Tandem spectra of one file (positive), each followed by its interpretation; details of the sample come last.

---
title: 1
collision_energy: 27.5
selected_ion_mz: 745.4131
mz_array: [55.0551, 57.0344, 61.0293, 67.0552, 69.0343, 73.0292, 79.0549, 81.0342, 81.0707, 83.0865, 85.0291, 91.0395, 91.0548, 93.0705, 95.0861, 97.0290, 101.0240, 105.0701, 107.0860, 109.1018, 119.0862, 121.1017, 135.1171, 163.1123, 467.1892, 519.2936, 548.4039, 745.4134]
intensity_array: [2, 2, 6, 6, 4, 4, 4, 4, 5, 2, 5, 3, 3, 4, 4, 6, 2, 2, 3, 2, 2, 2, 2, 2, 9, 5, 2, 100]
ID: Ion C39H62NaO12+, likely [M+Na]+ of C39H62O12; structure open. Confidence 0.76.
Fragment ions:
- 745.4134 precursor
- 519.2936 C27H44NaO8+
- 467.1892 C21H32NaO10+
- 163.1123 C11H15O+
- 135.1171 C10H15+
- 121.1017 C9H13+
- 119.0862 C9H11+
- 109.1018 C8H13+
- 107.0860 C8H11+
- 105.0701 C8H9+
- 101.0240 C4H5O3+
- 97.0290 C5H5O2+
- 95.0861 C7H11+
- 93.0705 C7H9+
- 91.0548 C7H7+
- 91.0395 C3H7O3+
- 85.0291 C4H5O2+
- 83.0865 C6H11+
- 81.0707 C6H9+
- 81.0342 C5H5O+
- 79.0549 C6H7+
- 73.0292 C3H5O2+
- 69.0343 C4H5O+
- 67.0552 C5H7+
- 61.0293 C2H5O2+
- 57.0344 C3H5O+
- 55.0551 C4H7+

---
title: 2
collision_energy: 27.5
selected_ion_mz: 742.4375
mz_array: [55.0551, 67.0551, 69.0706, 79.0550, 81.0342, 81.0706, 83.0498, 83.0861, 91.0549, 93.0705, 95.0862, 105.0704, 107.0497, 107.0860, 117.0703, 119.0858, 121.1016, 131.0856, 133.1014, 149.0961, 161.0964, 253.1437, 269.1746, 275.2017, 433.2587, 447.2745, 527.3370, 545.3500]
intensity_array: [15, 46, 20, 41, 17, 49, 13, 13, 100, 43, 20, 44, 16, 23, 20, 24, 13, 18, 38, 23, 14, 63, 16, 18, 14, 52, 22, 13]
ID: Ion C38H64NO13+, likely [M+NH4]+ of C38H60O13; structure open. Confidence 0.85.
Fragment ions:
- 545.3500 C32H49O7+
- 447.2745 C26H39O6+
- 433.2587 C25H37O6+
- 275.2017 C18H27O2+
- 269.1746 C15H25O4+
- 253.1437 C14H21O4+
- 161.0964 C11H13O+
- 149.0961 C10H13O+
- 133.1014 C10H13+
- 131.0856 C10H11+
- 121.1016 C9H13+
- 119.0858 C9H11+
- 117.0703 C9H9+
- 107.0860 C8H11+
- 107.0497 C7H7O+
- 105.0704 C8H9+
- 95.0862 C7H11+
- 93.0705 C7H9+
- 91.0549 C7H7+
- 83.0861 C6H11+
- 83.0498 C5H7O+
- 81.0706 C6H9+
- 81.0342 C5H5O+
- 79.0550 C6H7+
- 69.0706 C5H9+
- 67.0551 C5H7+
- 55.0551 C4H7+

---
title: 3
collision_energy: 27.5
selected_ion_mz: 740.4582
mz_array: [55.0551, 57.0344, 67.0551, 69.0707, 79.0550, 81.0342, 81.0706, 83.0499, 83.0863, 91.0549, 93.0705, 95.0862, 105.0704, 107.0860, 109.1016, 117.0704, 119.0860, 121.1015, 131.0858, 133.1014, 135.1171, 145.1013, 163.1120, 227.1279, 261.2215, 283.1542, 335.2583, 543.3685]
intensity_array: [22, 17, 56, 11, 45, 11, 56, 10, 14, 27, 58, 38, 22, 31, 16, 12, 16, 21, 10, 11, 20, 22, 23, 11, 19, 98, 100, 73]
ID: Best ion formula, uncertain: C39H66NO12+. Confidence 0.64.
Fragment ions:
- 543.3685 C33H51O6+
- 335.2583 C21H35O3+
- 283.1542 C15H23O5+
- 261.2215 C18H29O+
- 227.1279 C12H19O4+
- 163.1120 C11H15O+
- 145.1013 C11H13+
- 135.1171 C10H15+
- 133.1014 C10H13+
- 131.0858 C10H11+
- 121.1015 C9H13+
- 119.0860 C9H11+
- 117.0704 C9H9+
- 109.1016 C8H13+
- 107.0860 C8H11+
- 105.0704 C8H9+
- 95.0862 C7H11+
- 93.0705 C7H9+
- 91.0549 C7H7+
- 83.0863 C6H11+
- 83.0499 C5H7O+
- 81.0706 C6H9+
- 81.0342 C5H5O+
- 79.0550 C6H7+
- 69.0707 C5H9+
- 67.0551 C5H7+
- 57.0344 C3H5O+
- 55.0551 C4H7+

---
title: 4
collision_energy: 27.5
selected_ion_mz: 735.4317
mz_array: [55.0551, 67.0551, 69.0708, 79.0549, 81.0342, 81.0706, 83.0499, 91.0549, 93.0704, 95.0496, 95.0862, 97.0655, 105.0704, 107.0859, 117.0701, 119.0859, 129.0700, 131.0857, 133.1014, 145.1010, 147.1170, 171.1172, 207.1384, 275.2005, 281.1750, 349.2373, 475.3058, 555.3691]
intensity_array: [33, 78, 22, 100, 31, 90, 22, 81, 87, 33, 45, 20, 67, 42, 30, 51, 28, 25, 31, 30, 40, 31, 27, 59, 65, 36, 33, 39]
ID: Precursor loses C6H12O6 to 555.3691. Low-mass fragments fit 171.1172 C13H15+, 147.1170 C11H15+, 133.1014 C10H13+, 131.0857 C10H11+, 129.0700 C10H9+, 119.0859 C9H11+, 117.0701 C9H9+, 107.0859 C8H11+, 105.0704 C8H9+, 97.0655 C6H9O+, 95.0862 C7H11+, 95.0496 C6H7O+, 93.0704 C7H9+, 91.0549 C7H7+, 81.0342 C5H5O+, 79.0549 C6H7+. Often a marker: 91.0549 (benzyl or tropylium); isomers are possible.

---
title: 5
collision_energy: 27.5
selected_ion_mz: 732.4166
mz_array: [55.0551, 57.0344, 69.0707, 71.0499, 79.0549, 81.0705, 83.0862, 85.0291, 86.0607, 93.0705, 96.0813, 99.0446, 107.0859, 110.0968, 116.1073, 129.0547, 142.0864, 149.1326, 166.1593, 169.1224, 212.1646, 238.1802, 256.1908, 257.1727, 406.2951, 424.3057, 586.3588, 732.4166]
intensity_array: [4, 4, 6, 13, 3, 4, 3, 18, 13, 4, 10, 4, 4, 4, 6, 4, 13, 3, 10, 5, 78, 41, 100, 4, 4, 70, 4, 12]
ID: Low-mass fragments fit 166.1593 C11H20N+, 142.0864 C7H12NO2+, 116.1073 C6H14NO+, 96.0813 C6H10N+, 86.0607 C4H8NO+, 85.0291 C4H5O2+.

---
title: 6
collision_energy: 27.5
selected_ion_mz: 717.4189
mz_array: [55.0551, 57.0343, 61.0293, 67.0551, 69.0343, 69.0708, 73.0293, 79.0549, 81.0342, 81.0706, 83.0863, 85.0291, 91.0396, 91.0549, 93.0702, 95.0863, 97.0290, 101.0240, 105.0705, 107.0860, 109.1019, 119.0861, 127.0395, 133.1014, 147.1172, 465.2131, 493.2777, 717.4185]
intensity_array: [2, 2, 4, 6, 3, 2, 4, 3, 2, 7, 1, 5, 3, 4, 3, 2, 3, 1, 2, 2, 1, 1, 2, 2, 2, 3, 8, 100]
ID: Low-mass fragments fit 147.1172 C11H15+, 133.1014 C10H13+, 127.0395 C6H7O3+, 119.0861 C9H11+, 109.1019 C8H13+, 107.0860 C8H11+, 105.0705 C8H9+, 101.0240 C4H5O3+, 97.0290 C5H5O2+, 93.0702 C7H9+, 91.0549 C7H7+, 91.0396 C3H7O3+, 85.0291 C4H5O2+, 81.0706 C6H9+, 81.0342 C5H5O+, 79.0549 C6H7+. Often a marker: 91.0549 (benzyl or tropylium); isomers are possible.

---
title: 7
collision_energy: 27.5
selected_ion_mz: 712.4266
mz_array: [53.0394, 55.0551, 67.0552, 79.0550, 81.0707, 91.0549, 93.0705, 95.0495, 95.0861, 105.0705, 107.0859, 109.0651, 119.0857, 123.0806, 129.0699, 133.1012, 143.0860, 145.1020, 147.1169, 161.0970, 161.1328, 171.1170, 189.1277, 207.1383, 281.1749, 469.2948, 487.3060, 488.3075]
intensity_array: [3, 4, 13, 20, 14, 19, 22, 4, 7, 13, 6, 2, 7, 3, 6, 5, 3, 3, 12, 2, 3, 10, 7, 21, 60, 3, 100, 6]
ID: Candidate ion formulas, none certain: C37H62NO12+ 0.62. Top candidate: [M+NH4]+ of C37H58O12. Under C37H62NO12+: fragments: 487.3060 C29H43O6+, 281.1749 C16H25O4+, 207.1383 C13H19O2+, 189.1277 C13H17O+, 171.1170 C13H15+, 147.1169 C11H15+, 133.1012 C10H13+, 129.0699 C10H9+, 119.0857 C9H11+, 107.0859 C8H11+, 105.0705 C8H9+, 95.0861 C7H11+, 95.0495 C6H7O+, 93.0705 C7H9+, 91.0549 C7H7+, 81.0707 C6H9+, 79.0550 C6H7+, 67.0552 C5H7+, 55.0551 C4H7+.

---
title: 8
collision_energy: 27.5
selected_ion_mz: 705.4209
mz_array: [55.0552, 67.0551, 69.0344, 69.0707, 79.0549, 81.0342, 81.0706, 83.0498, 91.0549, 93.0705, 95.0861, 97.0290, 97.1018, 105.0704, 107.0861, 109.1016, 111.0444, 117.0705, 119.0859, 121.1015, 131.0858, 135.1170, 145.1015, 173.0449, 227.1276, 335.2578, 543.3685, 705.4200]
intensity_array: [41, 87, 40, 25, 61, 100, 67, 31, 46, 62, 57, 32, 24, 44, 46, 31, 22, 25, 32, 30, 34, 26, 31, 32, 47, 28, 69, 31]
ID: Precursor loses C6H10O5 to 543.3685. Low-mass fragments fit 173.0449 C7H9O5+, 145.1015 C11H13+, 135.1170 C10H15+, 131.0858 C10H11+, 121.1015 C9H13+, 119.0859 C9H11+, 117.0705 C9H9+, 111.0444 C6H7O2+, 109.1016 C8H13+, 107.0861 C8H11+, 105.0704 C8H9+, 97.1018 C7H13+, 97.0290 C5H5O2+, 95.0861 C7H11+, 93.0705 C7H9+, 91.0549 C7H7+, 83.0498 C5H7O+, 79.0549 C6H7+. Often a marker: 91.0549 (benzyl or tropylium); isomers are possible.

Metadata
Source given for the study: Nephrolepis auriculata
Acquired on: Q Exactive
Project: Reference metabolome of Nephrolepis auriculata, several tissues, redundant spectra removed
